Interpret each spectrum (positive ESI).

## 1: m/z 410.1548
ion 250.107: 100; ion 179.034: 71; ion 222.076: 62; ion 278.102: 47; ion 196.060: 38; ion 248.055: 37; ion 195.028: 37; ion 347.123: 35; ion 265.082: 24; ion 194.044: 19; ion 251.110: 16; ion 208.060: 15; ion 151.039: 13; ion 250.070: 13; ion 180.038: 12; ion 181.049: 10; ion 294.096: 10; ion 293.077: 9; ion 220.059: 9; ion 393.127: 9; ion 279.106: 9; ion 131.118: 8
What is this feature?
Ranked ion formulas (unconfirmed): C18H24N3O8+ 0.85. If right, neutral C18H23N3O8, [M+H]+. If C18H24N3O8+: assigned ions: 393.127 C18H21N2O8+, 347.123 C17H19N2O6+, 294.096 C14H16NO6+, 293.077 C13H13N2O6+, 278.102 C14H16NO5+, 250.107 C13H16NO4+, 250.070 C12H12NO5+, 248.055 C12H10NO5+, 222.076 C11H12NO4+, 220.059 C11H10NO4+, 208.060 C10H10NO4+, 196.060 C9H10NO4+, 195.028 C9H7O5+, 194.044 C9H8NO4+, 181.049 C9H9O4+, 179.034 C9H7O4+, 151.039 C8H7O3+, 131.118 C6H15N2O+. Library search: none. Elutes at 124 s.

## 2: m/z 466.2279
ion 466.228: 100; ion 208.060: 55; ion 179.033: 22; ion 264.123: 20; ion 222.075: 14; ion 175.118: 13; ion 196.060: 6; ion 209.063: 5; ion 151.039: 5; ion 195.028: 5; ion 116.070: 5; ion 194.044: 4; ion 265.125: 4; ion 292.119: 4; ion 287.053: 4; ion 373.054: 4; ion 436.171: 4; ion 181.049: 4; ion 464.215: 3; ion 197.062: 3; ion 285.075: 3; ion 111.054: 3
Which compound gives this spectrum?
Low-mass fragments fit 116.070 C5H10NO2+. No confident formula. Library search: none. Elutes at 138 s.

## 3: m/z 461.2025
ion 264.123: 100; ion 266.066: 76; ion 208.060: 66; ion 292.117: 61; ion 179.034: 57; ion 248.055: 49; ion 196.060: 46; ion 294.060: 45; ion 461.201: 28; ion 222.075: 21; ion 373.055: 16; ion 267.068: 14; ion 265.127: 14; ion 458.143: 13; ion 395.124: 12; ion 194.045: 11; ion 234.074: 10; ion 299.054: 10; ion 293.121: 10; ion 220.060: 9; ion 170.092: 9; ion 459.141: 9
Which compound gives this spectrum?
Low-mass fragments fit 170.092 C7H12N3O2+. No confident formula. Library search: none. Elutes at 143 s.

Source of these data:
Source given for the study: culture-fungus
Acquired on: maXis
Preparation in this study: Rice solid-medium fermentation, methanol extraction, vacuum liquid chromatography with hexane-dichloromethane-methanol gradient; LC-MS on maXis QTOF.
Sample: method: maXis QTOF LC-MS; medium: rice; material: fungal culture extract on rice medium
Dataset: Deep Sea Marine Fungus VLC Fractions
Tags: Fungus, Marine, Solid media, Extracts
